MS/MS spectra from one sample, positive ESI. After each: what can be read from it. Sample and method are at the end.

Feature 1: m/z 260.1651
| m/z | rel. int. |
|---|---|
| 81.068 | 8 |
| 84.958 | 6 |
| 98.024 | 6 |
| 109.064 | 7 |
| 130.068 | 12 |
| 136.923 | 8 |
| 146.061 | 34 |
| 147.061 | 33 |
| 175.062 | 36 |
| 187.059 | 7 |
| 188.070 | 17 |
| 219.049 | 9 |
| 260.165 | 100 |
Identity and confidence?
Composition C16H22NO2+; not identified further. A better scan would help confirm this. Observed at 978 s.

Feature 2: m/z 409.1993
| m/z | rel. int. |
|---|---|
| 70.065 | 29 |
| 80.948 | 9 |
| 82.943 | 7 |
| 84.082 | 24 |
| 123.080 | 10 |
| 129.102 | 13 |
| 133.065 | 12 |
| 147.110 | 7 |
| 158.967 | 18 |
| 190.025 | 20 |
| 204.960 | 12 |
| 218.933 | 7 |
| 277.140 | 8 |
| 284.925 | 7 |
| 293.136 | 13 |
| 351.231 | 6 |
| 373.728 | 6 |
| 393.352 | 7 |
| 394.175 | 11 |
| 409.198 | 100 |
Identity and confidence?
Small ions: 84.082 C5H10N+, 70.065 C4H8N+. No confident formula. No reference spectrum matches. Observed at 983 s.

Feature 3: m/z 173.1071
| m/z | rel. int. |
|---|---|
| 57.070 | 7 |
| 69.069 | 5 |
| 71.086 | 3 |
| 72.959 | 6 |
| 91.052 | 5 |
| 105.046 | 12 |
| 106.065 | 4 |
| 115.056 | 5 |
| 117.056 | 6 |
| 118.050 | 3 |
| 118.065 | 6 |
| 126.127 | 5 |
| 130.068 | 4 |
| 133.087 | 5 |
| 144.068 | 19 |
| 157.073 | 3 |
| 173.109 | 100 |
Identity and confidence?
Composition C11H13N2+; not identified further. Observed at 969 s.

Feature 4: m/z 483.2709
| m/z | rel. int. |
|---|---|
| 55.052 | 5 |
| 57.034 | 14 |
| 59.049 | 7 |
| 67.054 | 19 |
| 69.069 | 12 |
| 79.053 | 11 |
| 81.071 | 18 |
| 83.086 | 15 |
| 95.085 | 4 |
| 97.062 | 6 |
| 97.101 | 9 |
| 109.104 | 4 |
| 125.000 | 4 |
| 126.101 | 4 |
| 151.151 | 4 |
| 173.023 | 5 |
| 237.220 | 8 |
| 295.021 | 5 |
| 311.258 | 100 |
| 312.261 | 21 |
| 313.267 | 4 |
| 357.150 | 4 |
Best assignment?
Ion C22H44O9P+, likely [M+H]+ of C22H43O9P; structure open. Class: Glycerophospholipids. A better scan would help confirm this. Confidence 0.87. Observed at 967 s.
Peaks:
  m/z 311.258 C19H35O3+
  m/z 237.220 C16H29O+
  m/z 125.000 C2H6O4P+
  m/z 97.101 C7H13+
  m/z 83.086 C6H11+
  m/z 81.071 C6H9+
  m/z 79.053 C6H7+
  m/z 69.069 C5H9+
  m/z 67.054 C5H7+
  m/z 59.049 C3H7O+
  m/z 57.034 C3H5O+

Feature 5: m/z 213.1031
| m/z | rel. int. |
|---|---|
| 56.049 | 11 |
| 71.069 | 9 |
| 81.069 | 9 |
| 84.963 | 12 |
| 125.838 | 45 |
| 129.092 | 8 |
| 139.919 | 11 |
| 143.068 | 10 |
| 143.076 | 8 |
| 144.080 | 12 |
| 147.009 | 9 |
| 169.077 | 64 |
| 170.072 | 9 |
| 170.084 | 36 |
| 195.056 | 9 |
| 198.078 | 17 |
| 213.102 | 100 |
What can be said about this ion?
[M+H]+ of C13H12N2O, probably Harmine, COc1ccc2c(c1)[nH]c1c(C)nccc12. A better scan would help confirm this. Confidence 0.78. Observed at 966 s.
Peaks:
  m/z 213.102 precursor
  m/z 170.084 C11H10N2+•
  m/z 170.072 C12H10O+•
  m/z 169.077 C11H9N2+ loss of C2H4O
  m/z 144.080 C10H10N+ loss of C3H3NO
  m/z 81.069 C6H9+
  m/z 56.049 C3H6N+
Possible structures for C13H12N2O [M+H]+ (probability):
  Harmine, COc1ccc2c(c1)[nH]c1c(C)nccc12 78%
  not listed 22%

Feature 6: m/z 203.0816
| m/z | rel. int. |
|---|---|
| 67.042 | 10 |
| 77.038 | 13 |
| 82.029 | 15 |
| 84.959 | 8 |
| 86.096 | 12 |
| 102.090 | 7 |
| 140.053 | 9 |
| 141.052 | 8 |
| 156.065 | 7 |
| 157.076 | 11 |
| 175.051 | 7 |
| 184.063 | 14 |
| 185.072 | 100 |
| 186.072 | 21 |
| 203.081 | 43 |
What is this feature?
Tentatively Vasicinone, O=c1c2ccccc2nc2n1CCC2O (C11H10N2O2, [M+H]+). Confidence 0.63. Observed at 979 s.
Peaks:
  m/z 203.081 precursor
  m/z 185.072 C11H9N2O+ loss of H2O
  m/z 184.063 C11H8N2O+•
  m/z 175.051 C9H7N2O2+ loss of C2H4
  m/z 157.076 C10H9N2+ loss of CH2O2
  m/z 82.029 C4H4NO+
  m/z 77.038 C6H5+
Possible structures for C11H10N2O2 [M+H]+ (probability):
  Vasicinone, O=c1c2ccccc2nc2n1CCC2O 63%
  not listed 37%

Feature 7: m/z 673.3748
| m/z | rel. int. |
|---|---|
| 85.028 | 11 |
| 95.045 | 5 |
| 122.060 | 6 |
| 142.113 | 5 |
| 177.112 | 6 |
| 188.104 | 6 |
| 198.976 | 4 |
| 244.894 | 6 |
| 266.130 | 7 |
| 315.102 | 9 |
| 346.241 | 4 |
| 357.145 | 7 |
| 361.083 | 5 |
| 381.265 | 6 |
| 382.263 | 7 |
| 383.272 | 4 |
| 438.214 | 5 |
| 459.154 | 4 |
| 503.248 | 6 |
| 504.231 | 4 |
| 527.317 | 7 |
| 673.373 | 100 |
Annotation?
Precursor loses C6H10O4 to 527.317. Small ions: 85.028 C4H5O2+. No confident formula. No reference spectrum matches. Observed at 968 s.

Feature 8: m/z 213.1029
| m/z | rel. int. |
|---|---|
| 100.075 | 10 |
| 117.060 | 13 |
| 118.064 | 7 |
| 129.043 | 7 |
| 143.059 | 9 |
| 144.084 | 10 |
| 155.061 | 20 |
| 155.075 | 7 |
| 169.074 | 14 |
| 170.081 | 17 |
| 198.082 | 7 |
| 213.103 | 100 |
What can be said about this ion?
Tentatively Harmine, COc1ccc2c(c1)[nH]c1c(C)nccc12 (C13H12N2O, [M+H]+). Observed at 981 s.

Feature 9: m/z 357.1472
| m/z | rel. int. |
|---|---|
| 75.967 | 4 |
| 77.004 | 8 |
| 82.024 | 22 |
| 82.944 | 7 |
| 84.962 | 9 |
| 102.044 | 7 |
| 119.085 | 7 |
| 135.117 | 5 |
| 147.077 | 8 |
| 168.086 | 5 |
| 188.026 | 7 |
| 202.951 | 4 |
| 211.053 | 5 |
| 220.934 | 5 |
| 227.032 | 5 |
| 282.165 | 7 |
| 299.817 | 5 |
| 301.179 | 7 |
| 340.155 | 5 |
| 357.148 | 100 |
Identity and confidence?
Small ions: 147.077 C5H11N2O3+, 135.117 C10H15+, 119.085 C9H11+. No confident formula. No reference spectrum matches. Observed at 974 s.

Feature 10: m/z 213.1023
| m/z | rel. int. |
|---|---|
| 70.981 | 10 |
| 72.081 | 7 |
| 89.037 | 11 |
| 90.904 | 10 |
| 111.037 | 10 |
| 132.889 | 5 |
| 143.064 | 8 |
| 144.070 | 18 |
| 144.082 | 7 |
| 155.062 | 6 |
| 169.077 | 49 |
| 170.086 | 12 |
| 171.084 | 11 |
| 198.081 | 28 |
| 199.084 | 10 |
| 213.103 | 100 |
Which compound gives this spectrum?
Composition C13H13N2O+; not identified further. A better scan would help confirm this. Observed at 978 s.

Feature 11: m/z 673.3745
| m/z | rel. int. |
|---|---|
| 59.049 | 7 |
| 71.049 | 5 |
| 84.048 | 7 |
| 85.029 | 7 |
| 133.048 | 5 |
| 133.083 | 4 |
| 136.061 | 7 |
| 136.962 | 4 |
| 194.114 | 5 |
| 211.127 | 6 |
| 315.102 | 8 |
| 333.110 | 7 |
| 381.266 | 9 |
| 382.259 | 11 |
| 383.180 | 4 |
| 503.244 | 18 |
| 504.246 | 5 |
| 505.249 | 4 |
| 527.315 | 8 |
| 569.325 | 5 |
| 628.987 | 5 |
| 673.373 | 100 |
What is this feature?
Small ions: 85.029 C4H5O2+, 71.049 C4H7O+, 59.049 C3H7O+. No confident formula. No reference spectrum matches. Observed at 968 s.

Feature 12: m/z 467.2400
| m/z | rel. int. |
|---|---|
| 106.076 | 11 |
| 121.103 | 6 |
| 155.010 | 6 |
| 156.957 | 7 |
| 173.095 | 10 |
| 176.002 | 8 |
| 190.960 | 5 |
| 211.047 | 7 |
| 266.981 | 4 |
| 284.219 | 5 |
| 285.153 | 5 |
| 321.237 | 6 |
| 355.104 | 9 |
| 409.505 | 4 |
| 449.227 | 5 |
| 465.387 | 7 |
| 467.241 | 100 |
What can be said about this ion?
Ion formula probably C26H36NaO6+. A better scan would help confirm this. Observed at 989 s.

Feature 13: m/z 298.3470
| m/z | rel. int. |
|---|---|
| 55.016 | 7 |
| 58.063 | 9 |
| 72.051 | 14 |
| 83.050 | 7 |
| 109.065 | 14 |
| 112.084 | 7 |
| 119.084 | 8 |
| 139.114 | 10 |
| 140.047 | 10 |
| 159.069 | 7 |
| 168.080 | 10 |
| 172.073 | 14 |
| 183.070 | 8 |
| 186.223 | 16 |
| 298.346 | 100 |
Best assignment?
Ion formula probably C20H44N+. Observed at 970 s.

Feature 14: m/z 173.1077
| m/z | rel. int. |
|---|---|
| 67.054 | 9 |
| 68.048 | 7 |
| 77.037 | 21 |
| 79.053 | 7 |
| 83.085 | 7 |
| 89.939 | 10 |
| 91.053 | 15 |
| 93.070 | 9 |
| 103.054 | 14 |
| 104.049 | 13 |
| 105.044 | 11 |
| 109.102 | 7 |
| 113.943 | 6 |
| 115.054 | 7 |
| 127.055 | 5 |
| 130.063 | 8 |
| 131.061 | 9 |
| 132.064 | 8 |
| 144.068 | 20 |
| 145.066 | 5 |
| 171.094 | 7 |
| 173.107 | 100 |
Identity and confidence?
Ion formula probably C11H13N2+. Observed at 967 s.

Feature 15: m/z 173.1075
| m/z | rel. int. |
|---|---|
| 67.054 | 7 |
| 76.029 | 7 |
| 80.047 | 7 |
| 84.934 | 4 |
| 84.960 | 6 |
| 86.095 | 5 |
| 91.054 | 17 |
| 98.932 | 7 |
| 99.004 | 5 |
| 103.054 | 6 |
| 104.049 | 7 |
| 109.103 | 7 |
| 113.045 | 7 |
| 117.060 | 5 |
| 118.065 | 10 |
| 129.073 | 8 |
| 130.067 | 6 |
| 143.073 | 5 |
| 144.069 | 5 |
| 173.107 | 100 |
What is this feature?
Ion formula probably C11H13N2+. Observed at 981 s.

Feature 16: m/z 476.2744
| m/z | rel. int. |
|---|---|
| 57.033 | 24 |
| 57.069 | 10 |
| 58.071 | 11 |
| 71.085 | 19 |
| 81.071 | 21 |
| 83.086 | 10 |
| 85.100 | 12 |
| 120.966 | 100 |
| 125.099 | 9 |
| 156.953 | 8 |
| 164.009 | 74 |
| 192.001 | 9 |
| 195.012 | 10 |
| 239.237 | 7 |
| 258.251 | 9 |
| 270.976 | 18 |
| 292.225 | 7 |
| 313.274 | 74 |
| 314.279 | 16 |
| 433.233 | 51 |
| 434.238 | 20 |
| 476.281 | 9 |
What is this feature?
Composition C21H44NNaO7P+; not identified further. Class: Glycerophospholipids. A better scan would help confirm this. Confidence 0.94. Observed at 979 s.
Peaks:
  m/z 476.281 precursor
  m/z 433.233 C19H39NaO7P+ loss of C2H5N
  m/z 313.274 C19H37O3+
  m/z 292.225 C16H31NNaO2+
  m/z 239.237 C16H31O+
  m/z 164.009 C2H8NNaO4P+
  m/z 156.953 CH2O7P+
  m/z 83.086 C6H11+
  m/z 71.085 C5H11+
  m/z 57.033 C3H5O+

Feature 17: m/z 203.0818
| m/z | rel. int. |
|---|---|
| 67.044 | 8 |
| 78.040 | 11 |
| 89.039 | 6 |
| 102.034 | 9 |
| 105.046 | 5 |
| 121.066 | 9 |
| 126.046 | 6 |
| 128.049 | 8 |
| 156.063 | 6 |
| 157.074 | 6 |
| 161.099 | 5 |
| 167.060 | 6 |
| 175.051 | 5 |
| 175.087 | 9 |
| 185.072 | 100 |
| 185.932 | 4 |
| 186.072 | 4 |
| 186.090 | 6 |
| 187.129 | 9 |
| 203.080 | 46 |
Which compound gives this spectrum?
Ion C11H11N2O2+, likely [M+H]+ of C11H10N2O2; structure open. Confidence 0.89. Observed at 977 s.
Peaks:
  m/z 203.080 precursor
  m/z 185.072 C11H9N2O+ loss of H2O
  m/z 175.087 C10H11N2O+ loss of CO
  m/z 175.051 C9H7N2O2+ loss of C2H4
  m/z 167.060 C11H7N2+ loss of 2 H2O
  m/z 128.049 C9H6N+ loss of C2H5NO2
  m/z 105.046 C6H5N2+ loss of C5H6O2
  m/z 102.034 C7H4N+
  m/z 89.039 C7H5+
Possible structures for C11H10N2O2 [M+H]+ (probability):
  Vasicinone, O=c1c2ccccc2nc2n1CCC2O 39%
  not listed 61%

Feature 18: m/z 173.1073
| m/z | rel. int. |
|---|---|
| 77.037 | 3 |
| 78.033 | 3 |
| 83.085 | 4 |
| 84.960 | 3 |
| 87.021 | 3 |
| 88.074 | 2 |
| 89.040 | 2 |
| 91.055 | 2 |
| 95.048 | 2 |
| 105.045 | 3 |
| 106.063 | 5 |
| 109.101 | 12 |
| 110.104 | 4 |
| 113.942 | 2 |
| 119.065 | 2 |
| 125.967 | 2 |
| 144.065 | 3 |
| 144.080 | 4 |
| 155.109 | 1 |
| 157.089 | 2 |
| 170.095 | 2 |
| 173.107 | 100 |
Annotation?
Ion formula probably C11H13N2+. Observed at 977 s.

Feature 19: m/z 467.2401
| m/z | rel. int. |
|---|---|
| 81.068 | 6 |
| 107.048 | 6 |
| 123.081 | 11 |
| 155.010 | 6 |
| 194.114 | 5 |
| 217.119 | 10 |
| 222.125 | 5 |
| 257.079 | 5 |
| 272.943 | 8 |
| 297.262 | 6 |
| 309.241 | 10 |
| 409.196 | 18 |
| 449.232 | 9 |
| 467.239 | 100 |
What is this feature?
Ion formula probably C26H36NaO6+. A better scan would help confirm this. Observed at 987 s.

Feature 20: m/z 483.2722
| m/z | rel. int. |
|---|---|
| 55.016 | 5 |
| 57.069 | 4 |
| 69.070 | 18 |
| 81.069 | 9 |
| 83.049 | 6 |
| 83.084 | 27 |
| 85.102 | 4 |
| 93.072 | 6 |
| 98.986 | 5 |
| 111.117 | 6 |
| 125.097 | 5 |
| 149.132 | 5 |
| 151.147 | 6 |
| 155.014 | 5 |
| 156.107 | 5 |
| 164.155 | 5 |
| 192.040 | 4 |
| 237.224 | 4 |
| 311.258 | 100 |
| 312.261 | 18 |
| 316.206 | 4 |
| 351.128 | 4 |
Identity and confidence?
Ion C22H44O9P+, likely [M+H]+ of C22H43O9P; structure open. A better scan would help confirm this. Confidence 0.91. Observed at 967 s.
Peaks:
  m/z 311.258 C19H35O3+
  m/z 149.132 C11H17+
  m/z 125.097 C8H13O+
  m/z 111.117 C8H15+
  m/z 85.102 C6H13+
  m/z 83.049 C5H7O+
  m/z 81.069 C6H9+
  m/z 69.070 C5H9+

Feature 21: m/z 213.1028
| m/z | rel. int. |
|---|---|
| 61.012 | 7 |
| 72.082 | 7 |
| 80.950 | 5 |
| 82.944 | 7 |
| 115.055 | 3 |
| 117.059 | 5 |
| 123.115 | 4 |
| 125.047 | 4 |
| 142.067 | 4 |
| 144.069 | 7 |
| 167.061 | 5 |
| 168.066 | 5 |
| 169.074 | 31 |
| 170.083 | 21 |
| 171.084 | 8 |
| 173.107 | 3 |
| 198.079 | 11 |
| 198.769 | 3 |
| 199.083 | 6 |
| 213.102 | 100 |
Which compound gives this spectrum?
Ion C13H13N2O+, likely [M+H]+ of C13H12N2O; structure open. Observed at 976 s.

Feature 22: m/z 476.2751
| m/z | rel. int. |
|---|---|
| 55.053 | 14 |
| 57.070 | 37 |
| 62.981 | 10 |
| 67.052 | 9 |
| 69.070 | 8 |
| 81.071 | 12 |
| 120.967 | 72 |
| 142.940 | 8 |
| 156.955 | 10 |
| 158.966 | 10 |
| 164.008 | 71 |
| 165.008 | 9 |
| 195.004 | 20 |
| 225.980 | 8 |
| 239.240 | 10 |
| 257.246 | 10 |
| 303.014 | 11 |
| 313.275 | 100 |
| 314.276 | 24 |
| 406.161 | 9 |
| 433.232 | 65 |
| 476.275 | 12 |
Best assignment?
Ion C21H44NNaO7P+, likely [M+Na]+ of C21H44NO7P; structure open. Class: Glycerophospholipids. Confidence 0.94. Observed at 979 s.
Peaks:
  m/z 476.275 precursor
  m/z 433.232 C19H39NaO7P+ loss of C2H5N
  m/z 313.275 C19H37O3+
  m/z 195.004 C3H9NaO6P+
  m/z 164.008 C2H8NNaO4P+
  m/z 81.071 C6H9+
  m/z 69.070 C5H9+
  m/z 57.070 C4H9+
  m/z 55.053 C4H7+

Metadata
Organism or sample type: Pseudomonas aeruginosa
MS platform: timsTOF Pro
Strain: isolate ZG8510487
Material: bacterial cell pellet
Medium: LB medium
Method: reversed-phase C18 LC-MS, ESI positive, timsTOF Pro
Time: grown to OD600 about 2
Extract: methanol
Study: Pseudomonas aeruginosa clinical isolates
